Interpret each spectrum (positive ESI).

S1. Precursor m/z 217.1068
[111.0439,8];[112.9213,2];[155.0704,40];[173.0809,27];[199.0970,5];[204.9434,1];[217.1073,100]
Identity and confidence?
Ion formula probably C10H17O5+. The call may need more than this one scan. tR 0.3 min.
Peak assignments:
m/z 111.0439 C6H7O2+
m/z 155.0704 C8H11O3+ (loss of C2H6O2)
m/z 173.0809 C8H13O4+ (loss of C2H4O)
m/z 199.0970 C10H15O4+ (loss of H2O)
m/z 217.1073 C10H17O5+ precursor
Possible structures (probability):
bis(2-hydroxyethyl) hexanedioate, O=C(CCCCC(=O)OCCO)OCCO as [M+H-H2O]+, p=0.10
Lactone G (AA-DEG), O=C1CCCCC(=O)OCCOCCO1 as [M+H]+, p=0.10
6-[2-(2-hydroxyethoxy)ethoxy]-6-oxohexanoic acid, O=C(O)CCCCC(=O)OCCOCCO as [M+H-H2O]+, p=0.07
something else, p=0.73

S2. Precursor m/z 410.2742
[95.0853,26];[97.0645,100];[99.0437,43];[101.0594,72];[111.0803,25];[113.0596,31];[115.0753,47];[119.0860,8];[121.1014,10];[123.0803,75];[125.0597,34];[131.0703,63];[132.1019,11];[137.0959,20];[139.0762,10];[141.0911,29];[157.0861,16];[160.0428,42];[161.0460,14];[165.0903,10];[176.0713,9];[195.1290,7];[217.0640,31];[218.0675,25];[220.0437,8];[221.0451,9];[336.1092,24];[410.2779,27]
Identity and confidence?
Likely formula C19H36O8 ([M+NH4]+, ion C19H40NO8+). tR 3.1 min.
Peak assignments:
m/z 95.0853 C7H11+
m/z 97.0645 C6H9O+
m/z 99.0437 C5H7O2+
m/z 101.0594 C5H9O2+
m/z 111.0803 C7H11O+
m/z 113.0596 C6H9O2+
m/z 115.0753 C6H11O2+
m/z 119.0860 C9H11+
m/z 121.1014 C9H13+
m/z 123.0803 C8H11O+
m/z 125.0597 C7H9O2+
m/z 131.0703 C6H11O3+
m/z 137.0959 C9H13O+
m/z 139.0762 C8H11O2+
m/z 141.0911 C8H13O2+
m/z 157.0861 C8H13O3+
m/z 165.0903 C10H13O2+
m/z 176.0713 C10H10NO2+
m/z 410.2779 C19H40NO8+ precursor

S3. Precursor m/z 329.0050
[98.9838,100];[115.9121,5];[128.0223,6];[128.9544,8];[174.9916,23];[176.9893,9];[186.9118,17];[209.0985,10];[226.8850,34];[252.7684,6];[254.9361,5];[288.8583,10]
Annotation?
Reads as inorganic or metal-containing ion. tR 1.6 min.

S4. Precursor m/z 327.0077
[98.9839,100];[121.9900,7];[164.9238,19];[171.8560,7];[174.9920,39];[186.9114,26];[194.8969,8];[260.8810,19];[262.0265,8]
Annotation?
Ion formula probably C9H19Cl3O4P+. Likely class: Organic phosphoric acids and derivatives. tR 1.7 min.
Possible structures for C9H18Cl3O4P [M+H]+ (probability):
Tris(1-chloro-2-propyl)phosphate, CC(CCl)OP(=O)(OC(C)CCl)OC(C)CCl, p=0.20
something else, p=0.80

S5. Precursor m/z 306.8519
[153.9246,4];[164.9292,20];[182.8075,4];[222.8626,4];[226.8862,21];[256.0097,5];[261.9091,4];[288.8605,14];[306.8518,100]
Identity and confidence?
Reads as inorganic or metal-containing ion. A better scan would help confirm this. tR 0.5 min.

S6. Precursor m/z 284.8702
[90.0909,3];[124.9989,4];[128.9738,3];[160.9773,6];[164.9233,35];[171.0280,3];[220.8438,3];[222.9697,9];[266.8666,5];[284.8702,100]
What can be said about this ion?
Reads as inorganic or metal-containing ion. A better scan would help confirm this. tR 1.9 min.

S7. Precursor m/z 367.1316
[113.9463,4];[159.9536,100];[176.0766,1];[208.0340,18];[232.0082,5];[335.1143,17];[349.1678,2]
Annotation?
Composition C17H23N2O5S+; not identified further. A better scan would help confirm this. Some main peaks are unassigned, so the spectrum may be mixed. tR 2.8 min.

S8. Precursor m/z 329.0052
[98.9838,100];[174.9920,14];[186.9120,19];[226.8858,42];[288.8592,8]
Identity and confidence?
Reads as inorganic or metal-containing ion. tR 0.6 min.

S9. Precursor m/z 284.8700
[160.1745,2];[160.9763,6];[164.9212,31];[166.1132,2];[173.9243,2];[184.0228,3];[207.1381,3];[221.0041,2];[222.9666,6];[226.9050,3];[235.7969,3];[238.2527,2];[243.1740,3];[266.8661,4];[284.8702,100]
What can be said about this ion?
Reads as inorganic or metal-containing ion. tR 0.5 min.

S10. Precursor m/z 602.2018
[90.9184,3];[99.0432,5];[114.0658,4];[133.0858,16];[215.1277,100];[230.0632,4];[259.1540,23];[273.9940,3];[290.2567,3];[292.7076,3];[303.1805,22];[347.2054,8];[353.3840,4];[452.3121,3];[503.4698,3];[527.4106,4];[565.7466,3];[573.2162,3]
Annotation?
By mass alone: 133.0858 C6H13O3+. Possible markers: 133.0858 (polyethylene glycol unit). Candidate ion formulas, none certain: C30H34N3NaO7P+ (score 0.22, explains 71%). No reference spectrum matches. tR 3.0 min.

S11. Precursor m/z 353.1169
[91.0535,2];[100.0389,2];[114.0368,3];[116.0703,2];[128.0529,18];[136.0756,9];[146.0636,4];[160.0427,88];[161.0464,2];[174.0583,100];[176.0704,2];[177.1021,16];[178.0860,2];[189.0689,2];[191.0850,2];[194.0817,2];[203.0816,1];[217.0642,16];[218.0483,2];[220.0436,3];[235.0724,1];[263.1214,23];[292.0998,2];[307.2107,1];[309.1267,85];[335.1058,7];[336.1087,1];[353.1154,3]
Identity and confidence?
Tentatively Benzylpenicilloic acid, CC1(C)SC(C(NC(=O)Cc2ccccc2)C(=O)O)NC1C(=O)O (C16H20N2O5S, [M+H]+). Likely class: Carboxylic acids and derivatives. tR 2.8 min.
Peak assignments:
m/z 128.0529 C6H10NS+
m/z 136.0756 C8H10NO+
m/z 160.0427 C6H10NO2S+
m/z 174.0583 C7H12NO2S+
m/z 177.1021 C10H13N2O+
m/z 217.0642 C8H13N2O3S+
m/z 263.1214 C14H19N2OS+ (loss of C2H2O4)
m/z 309.1267 C15H21N2O3S+ (loss of CO2)
m/z 335.1058 C16H19N2O4S+ (loss of H2O)
m/z 353.1154 C16H21N2O5S+ precursor
Possible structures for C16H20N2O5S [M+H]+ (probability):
Benzylpenicilloic acid, CC1(C)SC(C(NC(=O)Cc2ccccc2)C(=O)O)NC1C(=O)O, p=0.69
CC1(C)C(C(=O)O)N2C(=O)C(NC(=O)Cc3ccccc3)C2[SH]1O, p=0.07
something else, p=0.24

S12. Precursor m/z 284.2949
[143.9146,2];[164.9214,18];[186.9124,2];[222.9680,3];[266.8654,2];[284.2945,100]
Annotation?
Ion formula probably C18H38NO+. tR 0.8 min.

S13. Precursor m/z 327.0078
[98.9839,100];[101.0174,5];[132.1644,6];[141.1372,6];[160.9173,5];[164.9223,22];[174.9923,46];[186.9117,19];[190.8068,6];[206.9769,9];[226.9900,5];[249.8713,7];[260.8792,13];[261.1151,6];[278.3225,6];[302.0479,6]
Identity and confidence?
Ion formula probably C9H19Cl3O4P+. tR 0.6 min.
Possible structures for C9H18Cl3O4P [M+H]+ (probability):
Tris(1-chloro-2-propyl)phosphate, CC(CCl)OP(=O)(OC(C)CCl)OC(C)CCl, p=0.20
something else, p=0.80

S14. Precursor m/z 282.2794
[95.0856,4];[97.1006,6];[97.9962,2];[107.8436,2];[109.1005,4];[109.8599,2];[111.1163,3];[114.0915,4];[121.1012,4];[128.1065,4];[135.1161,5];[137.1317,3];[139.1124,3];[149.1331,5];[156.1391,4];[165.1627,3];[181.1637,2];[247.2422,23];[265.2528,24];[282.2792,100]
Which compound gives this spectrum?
Ion formula probably C18H36NO+. A better scan would help confirm this. tR 2.5 min.
Peak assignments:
m/z 95.0856 C7H11+
m/z 97.1006 C7H13+
m/z 109.1005 C8H13+
m/z 111.1163 C8H15+
m/z 114.0915 C6H12NO+
m/z 121.1012 C9H13+
m/z 128.1065 C7H14NO+
m/z 135.1161 C10H15+
m/z 137.1317 C10H17+
m/z 139.1124 C9H15O+
m/z 149.1331 C11H17+
m/z 156.1391 C9H18NO+
m/z 165.1627 C12H21+
m/z 247.2422 C18H31+ (loss of H2O + NH3)
m/z 265.2528 C18H33O+ (loss of NH3)
m/z 282.2792 C18H36NO+ precursor

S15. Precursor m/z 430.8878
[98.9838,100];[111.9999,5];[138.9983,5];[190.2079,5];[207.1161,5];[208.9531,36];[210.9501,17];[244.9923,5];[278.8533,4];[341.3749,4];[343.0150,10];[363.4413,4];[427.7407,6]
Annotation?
Reads as inorganic or metal-containing ion. tR 1.3 min.

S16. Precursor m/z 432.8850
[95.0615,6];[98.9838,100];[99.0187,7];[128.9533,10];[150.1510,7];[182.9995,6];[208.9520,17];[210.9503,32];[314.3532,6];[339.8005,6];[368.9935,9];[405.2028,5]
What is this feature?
Reads as inorganic or metal-containing ion. tR 1.5 min.

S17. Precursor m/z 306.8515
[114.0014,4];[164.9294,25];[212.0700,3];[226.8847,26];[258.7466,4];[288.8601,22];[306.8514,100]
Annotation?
Reads as inorganic or metal-containing ion. A better scan would help confirm this. tR 1.6 min.

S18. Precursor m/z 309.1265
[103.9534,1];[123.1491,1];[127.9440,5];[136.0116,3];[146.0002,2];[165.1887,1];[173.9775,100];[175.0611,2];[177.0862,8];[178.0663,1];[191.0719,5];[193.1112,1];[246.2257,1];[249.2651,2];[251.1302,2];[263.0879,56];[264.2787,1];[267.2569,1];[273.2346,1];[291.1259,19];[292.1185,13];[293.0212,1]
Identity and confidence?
Composition C15H21N2O3S+; not identified further. A better scan would help confirm this. Some main peaks are unassigned, so the spectrum may be mixed. tR 3.0 min.

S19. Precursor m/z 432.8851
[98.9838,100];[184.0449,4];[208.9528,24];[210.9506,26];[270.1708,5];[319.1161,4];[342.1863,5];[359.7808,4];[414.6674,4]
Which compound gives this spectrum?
Reads as inorganic or metal-containing ion. tR 0.4 min.

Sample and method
Species: Homo sapiens
Acquired on: LTQ Orbitrap Velos
Study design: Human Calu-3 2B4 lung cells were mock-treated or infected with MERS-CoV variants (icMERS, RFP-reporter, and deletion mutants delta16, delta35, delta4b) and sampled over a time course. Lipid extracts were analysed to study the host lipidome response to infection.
Material: Calu-3 2B4 cells
Time: 0 hours
Method: lipidomics, positive mode
Treatment: mock infection
Data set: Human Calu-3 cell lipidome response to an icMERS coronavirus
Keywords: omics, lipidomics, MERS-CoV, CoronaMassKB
